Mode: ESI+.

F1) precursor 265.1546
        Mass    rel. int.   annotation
     85.0292            2    C4H5O2+
    118.0661            3     C8H8N+
    120.0820            3
    132.0815            1
    145.0284            4    C9H5O2+
    147.0442            4 C9H7O2+ coumaroyl acylium
    166.0516            1
    166.0884            3
    177.0546           18 C10H9O3+ feruloyl acylium
    178.0600            3
    194.1195            2
    219.1494           34 C13H19N2O+ (loss of CH2O2)
    220.1528            6
    265.1543          100 C14H21N2O3+ precursor
What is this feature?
Likely Feruloylputrescine, COc1cc(C=CC(=O)NCCCCN)ccc1O (C14H20N2O3, [M+H]+). RT = 1.7 min.
Ranked candidates for C14H20N2O3 [M+H]+: Feruloylputrescine, COc1cc(C=CC(=O)NCCCCN)ccc1O (0.74) | other (0.26)

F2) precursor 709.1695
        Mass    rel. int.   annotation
    185.0420           10 C6H10NaO5+
    203.0525            3
    231.0475            4
    366.0366            4
    366.0797          100
    367.0830           17
    405.0515            4
What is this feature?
Best ion formula, uncertain: C28H34N2NaO18+. RT = 1.7 min

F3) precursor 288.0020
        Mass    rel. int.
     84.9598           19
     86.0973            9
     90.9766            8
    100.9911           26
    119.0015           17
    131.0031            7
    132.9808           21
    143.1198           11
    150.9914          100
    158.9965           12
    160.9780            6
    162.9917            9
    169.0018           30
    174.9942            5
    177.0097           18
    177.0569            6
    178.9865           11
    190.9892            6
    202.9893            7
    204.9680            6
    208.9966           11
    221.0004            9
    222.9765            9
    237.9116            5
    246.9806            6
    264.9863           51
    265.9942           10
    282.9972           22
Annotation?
Reads as calcium adduct ion (CaC9H9N2O5Na+). RT = 1.8 min

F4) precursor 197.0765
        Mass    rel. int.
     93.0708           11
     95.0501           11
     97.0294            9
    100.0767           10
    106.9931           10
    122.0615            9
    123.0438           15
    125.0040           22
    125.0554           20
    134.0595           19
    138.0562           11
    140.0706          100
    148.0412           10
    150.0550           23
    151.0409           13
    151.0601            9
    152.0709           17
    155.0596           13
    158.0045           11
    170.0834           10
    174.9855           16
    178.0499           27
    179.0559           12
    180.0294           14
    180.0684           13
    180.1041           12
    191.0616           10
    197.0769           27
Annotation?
Small ions: 95.0501 C6H7O+, 93.0708 C7H9+. No confident formula. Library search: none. RT = 1.7 min

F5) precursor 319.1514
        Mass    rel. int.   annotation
    231.0762            9 C12H11N2O3+ (loss of C2H8N4)
    233.1397            6 C12H17N4O+ (loss of C2H2N2O2)
    259.1186           21 C13H15N4O2+ (loss of CH4N2O)
    260.1232            4
    277.1291          100 C13H17N4O3+ (loss of CH2N2)
    278.1321           19
    284.1136            4 C14H14N5O2+ (loss of H2O + NH3)
    302.1239           56 C14H16N5O3+ (loss of NH3)
    303.1267           12
    319.1512           79 C14H19N6O3+ precursor
Best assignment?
Best ion formula, uncertain: C14H19N6O3+. RT = 1.7 min

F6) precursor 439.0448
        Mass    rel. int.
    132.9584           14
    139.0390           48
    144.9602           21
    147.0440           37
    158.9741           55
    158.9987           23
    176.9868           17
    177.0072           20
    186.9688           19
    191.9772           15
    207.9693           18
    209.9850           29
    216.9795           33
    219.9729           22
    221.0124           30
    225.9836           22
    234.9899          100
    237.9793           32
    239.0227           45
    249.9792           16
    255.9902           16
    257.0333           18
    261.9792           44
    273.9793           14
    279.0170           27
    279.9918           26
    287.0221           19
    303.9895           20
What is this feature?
Likely inorganic or metal-containing ion. RT = 1.7 min

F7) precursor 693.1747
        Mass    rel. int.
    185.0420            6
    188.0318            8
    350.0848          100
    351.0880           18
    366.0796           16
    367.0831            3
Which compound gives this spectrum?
No confident formula. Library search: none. RT = 1.7 min

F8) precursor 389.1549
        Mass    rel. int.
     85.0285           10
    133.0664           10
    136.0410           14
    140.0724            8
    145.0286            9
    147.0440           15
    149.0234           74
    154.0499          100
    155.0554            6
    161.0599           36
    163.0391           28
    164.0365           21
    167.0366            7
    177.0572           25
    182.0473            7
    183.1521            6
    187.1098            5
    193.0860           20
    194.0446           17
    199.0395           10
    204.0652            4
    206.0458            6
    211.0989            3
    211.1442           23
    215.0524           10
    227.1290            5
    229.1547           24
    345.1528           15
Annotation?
Small ions: 85.0285 C4H5O2+. Tentative formulas, best first: C16H25N2O9+ (score 0.34, explains 89%). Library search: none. RT = 1.7 min

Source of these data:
Species: Zea mays with Bacillus subtilis
Mass spectrometer: Q-Exactive
Preparation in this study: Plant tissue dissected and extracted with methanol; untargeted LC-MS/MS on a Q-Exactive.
Material: corn plant tissue
Extract: methanol
Treatment: Bacillus subtilis inoculation
Project: Corn-Bacillus Interaction V
MassIVE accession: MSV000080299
